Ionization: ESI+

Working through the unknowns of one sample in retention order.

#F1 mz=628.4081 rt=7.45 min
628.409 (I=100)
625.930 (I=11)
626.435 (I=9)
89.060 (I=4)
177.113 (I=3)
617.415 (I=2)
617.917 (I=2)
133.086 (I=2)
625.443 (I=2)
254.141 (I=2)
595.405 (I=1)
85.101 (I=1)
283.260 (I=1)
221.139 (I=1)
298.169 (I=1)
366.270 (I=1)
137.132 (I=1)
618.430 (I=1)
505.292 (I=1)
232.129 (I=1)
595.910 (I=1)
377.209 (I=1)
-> Ion formula probably C30H62NO10S+. This scan alone may not settle the call.

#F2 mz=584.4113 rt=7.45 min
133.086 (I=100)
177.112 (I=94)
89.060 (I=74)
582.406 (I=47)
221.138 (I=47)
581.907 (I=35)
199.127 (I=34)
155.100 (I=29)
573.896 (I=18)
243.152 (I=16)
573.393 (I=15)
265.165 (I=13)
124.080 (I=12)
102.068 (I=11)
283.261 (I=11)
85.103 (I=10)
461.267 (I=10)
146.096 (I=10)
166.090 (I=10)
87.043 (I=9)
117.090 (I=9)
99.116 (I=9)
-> By mass alone: 99.116 C7H15+, 89.060 C4H9O2+, 87.043 C4H7O2+. Possible markers: 89.060 (polyethylene glycol unit).

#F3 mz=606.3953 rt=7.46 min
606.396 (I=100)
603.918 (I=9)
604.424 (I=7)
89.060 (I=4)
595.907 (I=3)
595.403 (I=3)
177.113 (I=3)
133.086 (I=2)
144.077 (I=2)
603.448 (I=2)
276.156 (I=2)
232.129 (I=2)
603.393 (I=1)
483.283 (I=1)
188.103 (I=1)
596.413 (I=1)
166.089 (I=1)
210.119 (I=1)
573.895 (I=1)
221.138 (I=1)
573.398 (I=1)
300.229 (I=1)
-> By mass alone: 133.086 C6H13O3+, 89.060 C4H9O2+. Possible markers: 133.086 (polyethylene glycol unit), 89.060 (polyethylene glycol unit).

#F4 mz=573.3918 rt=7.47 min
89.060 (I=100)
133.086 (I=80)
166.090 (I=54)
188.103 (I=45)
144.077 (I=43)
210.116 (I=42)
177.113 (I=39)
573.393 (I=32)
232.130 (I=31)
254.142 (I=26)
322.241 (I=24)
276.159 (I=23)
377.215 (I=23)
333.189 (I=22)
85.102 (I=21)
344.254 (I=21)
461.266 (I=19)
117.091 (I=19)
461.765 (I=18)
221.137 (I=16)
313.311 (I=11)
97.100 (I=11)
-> By mass alone: 144.077 C5H10N3O2+, 117.091 C6H13O2+, 89.060 C4H9O2+, 85.102 C6H13+. Possible markers: 89.060 (polyethylene glycol unit).

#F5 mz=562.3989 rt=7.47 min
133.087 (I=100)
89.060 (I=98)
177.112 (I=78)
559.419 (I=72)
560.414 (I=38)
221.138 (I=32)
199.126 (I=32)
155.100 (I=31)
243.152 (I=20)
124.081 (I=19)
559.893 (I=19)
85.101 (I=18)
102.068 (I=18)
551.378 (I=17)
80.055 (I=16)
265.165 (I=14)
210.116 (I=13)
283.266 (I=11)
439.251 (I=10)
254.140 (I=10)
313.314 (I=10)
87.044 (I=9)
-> By mass alone: 133.087 C6H13O3+, 89.060 C4H9O2+, 87.044 C4H7O2+, 85.101 C6H13+. Possible markers: 133.087 (polyethylene glycol unit), 89.060 (polyethylene glycol unit).

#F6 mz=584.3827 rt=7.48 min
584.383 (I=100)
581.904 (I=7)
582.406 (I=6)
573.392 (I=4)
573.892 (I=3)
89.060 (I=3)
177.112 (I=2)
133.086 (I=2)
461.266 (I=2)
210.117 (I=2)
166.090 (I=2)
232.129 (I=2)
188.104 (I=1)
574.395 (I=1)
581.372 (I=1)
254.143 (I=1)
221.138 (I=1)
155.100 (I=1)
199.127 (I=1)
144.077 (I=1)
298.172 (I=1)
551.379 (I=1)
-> By mass alone: 144.077 C5H10N3O2+, 89.060 C4H9O2+. Possible markers: 89.060 (polyethylene glycol unit).

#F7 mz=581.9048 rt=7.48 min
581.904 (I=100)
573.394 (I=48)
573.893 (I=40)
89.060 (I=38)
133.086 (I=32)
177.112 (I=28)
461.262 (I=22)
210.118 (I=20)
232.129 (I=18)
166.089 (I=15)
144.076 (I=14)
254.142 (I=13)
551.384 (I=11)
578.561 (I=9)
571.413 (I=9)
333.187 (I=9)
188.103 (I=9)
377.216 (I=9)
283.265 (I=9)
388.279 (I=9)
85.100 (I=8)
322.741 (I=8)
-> By mass alone: 144.076 C5H10N3O2+, 133.086 C6H13O3+, 89.060 C4H9O2+. Possible markers: 133.086 (polyethylene glycol unit), 89.060 (polyethylene glycol unit).

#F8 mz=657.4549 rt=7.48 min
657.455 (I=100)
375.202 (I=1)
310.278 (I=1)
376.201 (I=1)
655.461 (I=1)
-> Ion formula C34H66NaO10+; adduct and structure open. This scan alone may not settle the call.

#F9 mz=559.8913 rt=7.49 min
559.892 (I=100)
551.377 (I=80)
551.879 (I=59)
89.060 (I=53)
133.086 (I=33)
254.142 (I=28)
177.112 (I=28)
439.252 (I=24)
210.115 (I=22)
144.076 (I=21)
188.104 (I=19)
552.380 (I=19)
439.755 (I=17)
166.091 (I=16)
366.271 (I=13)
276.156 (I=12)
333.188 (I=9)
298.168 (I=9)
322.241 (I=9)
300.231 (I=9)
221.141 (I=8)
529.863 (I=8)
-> By mass alone: 133.086 C6H13O3+, 89.060 C4H9O2+. Possible markers: 133.086 (polyethylene glycol unit), 89.060 (polyethylene glycol unit).

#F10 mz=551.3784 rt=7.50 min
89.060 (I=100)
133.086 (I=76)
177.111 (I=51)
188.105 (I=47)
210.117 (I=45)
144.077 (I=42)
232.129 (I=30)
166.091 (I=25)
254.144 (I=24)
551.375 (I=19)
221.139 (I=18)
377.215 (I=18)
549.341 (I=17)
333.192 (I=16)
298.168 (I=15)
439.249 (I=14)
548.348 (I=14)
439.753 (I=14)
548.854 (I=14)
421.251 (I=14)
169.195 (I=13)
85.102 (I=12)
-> By mass alone: 169.195 C12H25+, 89.060 C4H9O2+, 85.102 C6H13+. Possible markers: 89.060 (polyethylene glycol unit).

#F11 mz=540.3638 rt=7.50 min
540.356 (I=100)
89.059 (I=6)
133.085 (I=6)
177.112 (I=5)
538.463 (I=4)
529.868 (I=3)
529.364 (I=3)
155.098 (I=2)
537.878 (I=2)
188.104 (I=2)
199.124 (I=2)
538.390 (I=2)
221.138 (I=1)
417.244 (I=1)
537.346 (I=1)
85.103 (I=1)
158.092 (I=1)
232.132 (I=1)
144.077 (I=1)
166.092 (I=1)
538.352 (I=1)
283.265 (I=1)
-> By mass alone: 158.092 C6H12N3O2+, 144.077 C5H10N3O2+, 89.059 C4H9O2+. Possible markers: 89.059 (polyethylene glycol unit).

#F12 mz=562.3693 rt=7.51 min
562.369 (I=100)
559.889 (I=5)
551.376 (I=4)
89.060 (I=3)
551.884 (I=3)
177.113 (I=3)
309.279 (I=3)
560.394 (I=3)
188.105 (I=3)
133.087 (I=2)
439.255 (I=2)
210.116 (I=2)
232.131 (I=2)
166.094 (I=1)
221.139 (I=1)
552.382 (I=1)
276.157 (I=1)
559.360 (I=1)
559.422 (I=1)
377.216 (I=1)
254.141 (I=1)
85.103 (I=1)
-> By mass alone: 133.087 C6H13O3+, 89.060 C4H9O2+. Possible markers: 133.087 (polyethylene glycol unit), 89.060 (polyethylene glycol unit).

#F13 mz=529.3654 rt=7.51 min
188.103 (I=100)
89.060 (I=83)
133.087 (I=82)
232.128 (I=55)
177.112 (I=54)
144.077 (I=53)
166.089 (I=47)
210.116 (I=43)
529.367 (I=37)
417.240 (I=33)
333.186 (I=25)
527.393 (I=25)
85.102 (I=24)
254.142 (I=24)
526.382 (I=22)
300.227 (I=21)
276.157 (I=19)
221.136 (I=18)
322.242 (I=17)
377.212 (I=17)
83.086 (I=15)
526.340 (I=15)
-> By mass alone: 89.060 C4H9O2+, 85.102 C6H13+, 83.086 C6H11+. Possible markers: 89.060 (polyethylene glycol unit).

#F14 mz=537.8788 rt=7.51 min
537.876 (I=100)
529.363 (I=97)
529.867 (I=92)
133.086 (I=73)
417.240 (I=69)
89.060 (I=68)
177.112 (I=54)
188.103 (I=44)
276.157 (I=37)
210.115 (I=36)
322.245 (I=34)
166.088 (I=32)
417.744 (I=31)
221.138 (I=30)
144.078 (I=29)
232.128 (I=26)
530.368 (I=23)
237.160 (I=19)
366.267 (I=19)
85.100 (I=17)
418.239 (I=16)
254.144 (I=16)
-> By mass alone: 133.086 C6H13O3+, 89.060 C4H9O2+. Possible markers: 133.086 (polyethylene glycol unit), 89.060 (polyethylene glycol unit).

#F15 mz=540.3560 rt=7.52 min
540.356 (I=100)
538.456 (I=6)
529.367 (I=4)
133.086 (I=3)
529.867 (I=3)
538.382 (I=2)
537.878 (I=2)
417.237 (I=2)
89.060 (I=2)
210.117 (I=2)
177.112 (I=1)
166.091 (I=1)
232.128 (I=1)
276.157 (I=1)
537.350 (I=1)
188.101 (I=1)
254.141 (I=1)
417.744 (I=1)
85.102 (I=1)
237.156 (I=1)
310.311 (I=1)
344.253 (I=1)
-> By mass alone: 89.060 C4H9O2+. Possible markers: 89.060 (polyethylene glycol unit).

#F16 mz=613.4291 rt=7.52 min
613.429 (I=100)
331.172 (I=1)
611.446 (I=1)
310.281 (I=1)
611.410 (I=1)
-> Ion formula probably C32H62NaO9+. This scan alone may not settle the call.

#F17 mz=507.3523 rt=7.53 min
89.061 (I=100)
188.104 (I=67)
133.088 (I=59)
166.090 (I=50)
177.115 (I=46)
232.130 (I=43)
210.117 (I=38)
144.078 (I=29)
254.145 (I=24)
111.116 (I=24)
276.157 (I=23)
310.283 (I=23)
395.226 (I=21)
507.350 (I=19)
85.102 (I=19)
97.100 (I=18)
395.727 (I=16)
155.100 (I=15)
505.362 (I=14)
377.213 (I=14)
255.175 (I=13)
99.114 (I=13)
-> By mass alone: 111.116 C8H15+, 85.102 C6H13+.

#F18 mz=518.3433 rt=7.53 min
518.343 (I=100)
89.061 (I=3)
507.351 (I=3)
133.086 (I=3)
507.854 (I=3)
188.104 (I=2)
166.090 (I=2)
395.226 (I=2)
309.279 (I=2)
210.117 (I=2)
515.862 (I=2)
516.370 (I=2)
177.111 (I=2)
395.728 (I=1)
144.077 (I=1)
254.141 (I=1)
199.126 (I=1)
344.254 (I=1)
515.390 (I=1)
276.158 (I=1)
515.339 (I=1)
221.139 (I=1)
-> By mass alone: 133.086 C6H13O3+. Possible markers: 133.086 (polyethylene glycol unit).

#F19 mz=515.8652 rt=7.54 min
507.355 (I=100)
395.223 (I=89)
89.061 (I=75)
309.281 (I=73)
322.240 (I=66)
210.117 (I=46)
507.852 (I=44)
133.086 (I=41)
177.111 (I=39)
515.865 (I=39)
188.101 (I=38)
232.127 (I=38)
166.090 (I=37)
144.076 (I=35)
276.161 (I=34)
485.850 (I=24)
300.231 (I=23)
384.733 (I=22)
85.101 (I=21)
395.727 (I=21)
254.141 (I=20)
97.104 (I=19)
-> By mass alone: 144.076 C5H10N3O2+, 133.086 C6H13O3+, 85.101 C6H13+. Possible markers: 133.086 (polyethylene glycol unit).

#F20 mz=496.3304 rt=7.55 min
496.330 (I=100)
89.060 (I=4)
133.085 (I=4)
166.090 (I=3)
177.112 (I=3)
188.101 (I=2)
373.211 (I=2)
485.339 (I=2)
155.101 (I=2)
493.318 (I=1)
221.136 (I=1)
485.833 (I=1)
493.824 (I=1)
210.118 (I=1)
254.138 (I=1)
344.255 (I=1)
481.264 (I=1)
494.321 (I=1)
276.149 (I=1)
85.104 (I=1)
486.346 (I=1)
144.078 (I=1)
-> By mass alone: 89.060 C4H9O2+. Possible markers: 89.060 (polyethylene glycol unit).

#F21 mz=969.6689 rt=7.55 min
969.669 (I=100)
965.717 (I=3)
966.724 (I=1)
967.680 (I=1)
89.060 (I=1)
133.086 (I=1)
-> By mass alone: 133.086 C6H13O3+, 89.060 C4H9O2+. Possible markers: 89.060 (polyethylene glycol unit).

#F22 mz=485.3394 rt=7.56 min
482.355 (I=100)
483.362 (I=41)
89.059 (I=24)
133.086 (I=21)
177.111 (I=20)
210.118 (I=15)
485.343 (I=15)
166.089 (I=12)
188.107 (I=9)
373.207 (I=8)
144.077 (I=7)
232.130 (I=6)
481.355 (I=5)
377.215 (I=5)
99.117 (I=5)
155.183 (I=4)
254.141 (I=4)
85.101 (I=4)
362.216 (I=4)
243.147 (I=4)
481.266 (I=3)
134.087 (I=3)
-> By mass alone: 144.077 C5H10N3O2+, 133.086 C6H13O3+, 89.059 C4H9O2+. Possible markers: 133.086 (polyethylene glycol unit), 89.059 (polyethylene glycol unit).
